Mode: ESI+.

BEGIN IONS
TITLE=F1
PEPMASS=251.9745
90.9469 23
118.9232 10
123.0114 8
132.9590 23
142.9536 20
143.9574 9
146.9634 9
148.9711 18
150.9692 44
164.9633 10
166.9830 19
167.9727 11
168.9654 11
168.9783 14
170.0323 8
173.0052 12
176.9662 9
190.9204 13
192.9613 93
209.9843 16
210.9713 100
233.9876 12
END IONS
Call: Likely inorganic or metal-containing ion. Eluted at 2.8 min.

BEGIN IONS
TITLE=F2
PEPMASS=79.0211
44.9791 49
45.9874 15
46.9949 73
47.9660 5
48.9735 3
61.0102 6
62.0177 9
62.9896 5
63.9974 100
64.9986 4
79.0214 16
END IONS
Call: Composition C2H7OS+; not identified further. Likely class: Sulfoxides. Eluted at 3.0 min.
Peaks:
  44.9791 = CHS+ (CH6O lost)
  46.9949 = CH3S+ (CH4O lost)
  61.0102 = C2H5S+ (H2O lost)
  62.9896 = CH3OS+ (CH4 lost)
  79.0214 = C2H7OS+ precursor

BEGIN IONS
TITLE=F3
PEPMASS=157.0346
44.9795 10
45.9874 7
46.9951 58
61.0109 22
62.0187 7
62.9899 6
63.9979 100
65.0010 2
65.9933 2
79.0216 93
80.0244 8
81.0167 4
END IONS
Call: Tentative composition C4H13O2S2+. Eluted at 3.0 min.
Peaks:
  44.9795 = CHS+
  46.9951 = CH3S+
  61.0109 = C2H5S+ (C2H8O2S lost)
  62.9899 = CH3OS+ (C3H10OS lost)
  79.0216 = C2H7OS+ (C2H6OS lost)

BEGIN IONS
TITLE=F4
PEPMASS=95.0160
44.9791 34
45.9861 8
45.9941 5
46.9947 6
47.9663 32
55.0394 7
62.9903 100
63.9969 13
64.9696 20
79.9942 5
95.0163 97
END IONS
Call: Ion C2H7O2S+, likely [M+H]+ of C2H6O2S; structure open. Eluted at 3.1 min.
Peaks:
  44.9791 = CHS+ (CH6O2 lost)
  46.9947 = CH3S+ (CH4O2 lost)
  62.9903 = CH3OS+ (CH4O lost)
  64.9696 = HO2S+ (C2H6 lost)
  95.0163 = C2H7O2S+ precursor

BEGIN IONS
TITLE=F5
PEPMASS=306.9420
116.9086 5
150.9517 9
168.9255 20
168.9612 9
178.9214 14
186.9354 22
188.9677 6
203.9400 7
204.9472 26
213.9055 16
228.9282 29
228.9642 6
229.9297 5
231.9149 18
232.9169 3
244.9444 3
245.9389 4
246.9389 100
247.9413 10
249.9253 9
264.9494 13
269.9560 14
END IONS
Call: Likely inorganic or metal-containing ion. Eluted at 3.1 min.

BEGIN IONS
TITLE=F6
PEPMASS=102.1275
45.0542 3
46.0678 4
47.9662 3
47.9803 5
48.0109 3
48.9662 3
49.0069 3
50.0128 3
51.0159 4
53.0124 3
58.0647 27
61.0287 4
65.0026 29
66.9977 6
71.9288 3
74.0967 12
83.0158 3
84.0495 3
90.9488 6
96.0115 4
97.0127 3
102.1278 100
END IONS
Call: Ion C6H16N+, likely [M+H]+ of C6H15N; structure open. Eluted at 3.1 min.

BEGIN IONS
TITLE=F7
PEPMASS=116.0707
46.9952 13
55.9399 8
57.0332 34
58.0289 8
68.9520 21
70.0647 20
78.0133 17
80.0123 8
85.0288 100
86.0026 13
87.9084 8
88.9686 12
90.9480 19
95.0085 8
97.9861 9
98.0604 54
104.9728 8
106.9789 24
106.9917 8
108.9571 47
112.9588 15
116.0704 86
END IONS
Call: Tentative composition C5H10NO2+. Eluted at 3.2 min.
Peaks:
  57.0332 = C3H5O+ (C2H5NO lost)
  58.0289 = C2H4NO+ (C3H6O lost)
  70.0647 = C4H8N+ (CH2O2 lost)
  85.0288 = C4H5O2+ (CH5N lost)
  98.0604 = C5H8NO+ (H2O lost)
  116.0704 = C5H10NO2+ precursor

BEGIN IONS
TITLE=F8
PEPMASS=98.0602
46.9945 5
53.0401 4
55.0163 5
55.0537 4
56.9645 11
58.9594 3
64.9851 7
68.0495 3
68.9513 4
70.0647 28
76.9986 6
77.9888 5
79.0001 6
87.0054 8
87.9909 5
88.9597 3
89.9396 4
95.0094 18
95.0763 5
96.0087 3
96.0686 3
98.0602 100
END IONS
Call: Tentative composition C5H8NO+. This spectrum alone may not be enough to confirm it. Eluted at 3.2 min.

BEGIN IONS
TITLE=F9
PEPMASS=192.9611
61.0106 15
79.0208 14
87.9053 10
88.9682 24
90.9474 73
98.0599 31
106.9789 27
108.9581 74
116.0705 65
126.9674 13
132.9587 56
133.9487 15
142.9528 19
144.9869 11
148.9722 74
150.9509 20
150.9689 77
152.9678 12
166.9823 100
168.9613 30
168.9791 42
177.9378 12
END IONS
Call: Likely inorganic or metal-containing ion. Eluted at 3.2 min.

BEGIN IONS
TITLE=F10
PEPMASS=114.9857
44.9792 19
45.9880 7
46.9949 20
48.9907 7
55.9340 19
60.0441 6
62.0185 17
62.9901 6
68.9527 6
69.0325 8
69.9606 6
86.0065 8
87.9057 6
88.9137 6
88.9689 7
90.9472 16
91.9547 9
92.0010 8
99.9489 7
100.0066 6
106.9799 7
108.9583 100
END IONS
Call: Likely inorganic or metal-containing ion. Eluted at 3.3 min.

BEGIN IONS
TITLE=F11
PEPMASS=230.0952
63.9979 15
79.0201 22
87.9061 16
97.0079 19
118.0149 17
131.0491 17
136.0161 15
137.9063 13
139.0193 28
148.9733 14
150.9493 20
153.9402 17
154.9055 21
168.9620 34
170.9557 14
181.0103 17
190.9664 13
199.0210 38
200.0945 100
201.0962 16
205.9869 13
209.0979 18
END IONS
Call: No annotation. Eluted at 3.3 min.

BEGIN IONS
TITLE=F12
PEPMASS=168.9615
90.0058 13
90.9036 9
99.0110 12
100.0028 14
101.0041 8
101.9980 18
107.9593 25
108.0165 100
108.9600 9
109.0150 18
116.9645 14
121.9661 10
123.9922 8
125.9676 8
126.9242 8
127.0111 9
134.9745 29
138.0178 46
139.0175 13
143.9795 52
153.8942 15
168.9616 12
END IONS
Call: Neutral losses: H2S to 134.9745. Eluted at 3.3 min.

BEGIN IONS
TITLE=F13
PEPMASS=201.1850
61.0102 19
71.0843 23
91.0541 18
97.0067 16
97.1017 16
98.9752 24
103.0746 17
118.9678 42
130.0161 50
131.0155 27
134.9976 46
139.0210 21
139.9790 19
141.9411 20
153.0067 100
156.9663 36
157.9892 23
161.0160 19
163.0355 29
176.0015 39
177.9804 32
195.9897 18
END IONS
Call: Small ions: 97.1017 C7H13+. Eluted at 3.4 min.

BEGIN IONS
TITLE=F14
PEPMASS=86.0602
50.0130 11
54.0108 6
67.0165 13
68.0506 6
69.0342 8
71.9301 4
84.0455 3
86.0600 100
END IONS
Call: Neutral losses: NH3 to 69.0342, H2O to 68.0506. Eluted at 3.4 min.

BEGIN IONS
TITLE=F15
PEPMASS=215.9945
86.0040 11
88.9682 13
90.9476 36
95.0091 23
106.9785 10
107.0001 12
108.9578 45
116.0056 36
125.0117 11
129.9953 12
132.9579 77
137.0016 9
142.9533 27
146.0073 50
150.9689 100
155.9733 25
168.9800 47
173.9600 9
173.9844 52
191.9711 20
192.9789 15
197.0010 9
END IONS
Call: Likely inorganic or metal-containing ion. Eluted at 3.5 min.

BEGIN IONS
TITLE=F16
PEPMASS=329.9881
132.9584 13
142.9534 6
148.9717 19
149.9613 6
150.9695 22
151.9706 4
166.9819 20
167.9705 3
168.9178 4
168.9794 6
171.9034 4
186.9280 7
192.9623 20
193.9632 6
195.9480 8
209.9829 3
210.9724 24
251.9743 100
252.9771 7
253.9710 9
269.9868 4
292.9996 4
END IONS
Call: Likely inorganic or metal-containing ion. Eluted at 3.5 min.

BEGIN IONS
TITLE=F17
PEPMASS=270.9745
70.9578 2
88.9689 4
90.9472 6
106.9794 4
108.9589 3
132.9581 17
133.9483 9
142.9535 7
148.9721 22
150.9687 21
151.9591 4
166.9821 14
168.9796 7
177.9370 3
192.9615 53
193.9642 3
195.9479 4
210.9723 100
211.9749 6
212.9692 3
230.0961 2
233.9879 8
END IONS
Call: Likely inorganic or metal-containing ion. Eluted at 3.5 min.

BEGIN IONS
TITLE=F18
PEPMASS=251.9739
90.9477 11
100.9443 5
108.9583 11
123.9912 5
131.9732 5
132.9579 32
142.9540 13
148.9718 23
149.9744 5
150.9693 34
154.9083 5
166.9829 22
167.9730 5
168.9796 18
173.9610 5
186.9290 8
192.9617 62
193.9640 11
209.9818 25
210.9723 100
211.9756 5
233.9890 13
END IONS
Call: Likely inorganic or metal-containing ion. Eluted at 3.5 min.

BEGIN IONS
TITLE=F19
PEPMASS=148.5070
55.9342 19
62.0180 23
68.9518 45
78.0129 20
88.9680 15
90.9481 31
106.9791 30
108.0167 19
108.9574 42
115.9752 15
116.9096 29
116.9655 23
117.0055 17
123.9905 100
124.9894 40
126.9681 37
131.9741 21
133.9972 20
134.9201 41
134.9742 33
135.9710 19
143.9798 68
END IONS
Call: Likely inorganic or metal-containing ion. Eluted at 3.5 min.

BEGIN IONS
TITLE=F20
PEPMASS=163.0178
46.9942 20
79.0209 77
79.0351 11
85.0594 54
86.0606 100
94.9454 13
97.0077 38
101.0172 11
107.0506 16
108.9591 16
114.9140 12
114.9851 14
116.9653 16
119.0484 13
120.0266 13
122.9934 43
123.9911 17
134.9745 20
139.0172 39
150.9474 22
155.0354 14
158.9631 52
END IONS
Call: Unassigned. Eluted at 3.5 min.

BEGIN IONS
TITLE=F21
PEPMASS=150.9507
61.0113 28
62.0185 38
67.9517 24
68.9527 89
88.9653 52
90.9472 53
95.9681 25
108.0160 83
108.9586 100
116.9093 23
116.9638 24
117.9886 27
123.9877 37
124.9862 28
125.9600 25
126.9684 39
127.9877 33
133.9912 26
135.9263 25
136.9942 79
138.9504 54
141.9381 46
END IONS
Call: Likely inorganic or metal-containing ion. Eluted at 3.6 min.

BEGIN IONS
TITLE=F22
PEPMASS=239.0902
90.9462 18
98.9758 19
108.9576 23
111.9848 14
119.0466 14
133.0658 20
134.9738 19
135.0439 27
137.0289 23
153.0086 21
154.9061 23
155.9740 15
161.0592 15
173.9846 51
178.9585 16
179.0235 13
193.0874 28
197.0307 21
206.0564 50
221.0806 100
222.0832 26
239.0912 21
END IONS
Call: Composition C12H15O5+; not identified further. Much of the strong signal is not assigned to this ion. Eluted at 3.6 min.

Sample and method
Organism: Stereospermum acuminatissimum
Study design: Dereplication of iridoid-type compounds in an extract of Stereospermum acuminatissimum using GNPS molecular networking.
Project: extraction of irridoids from stereospermum genus.
Keywords: iridoids
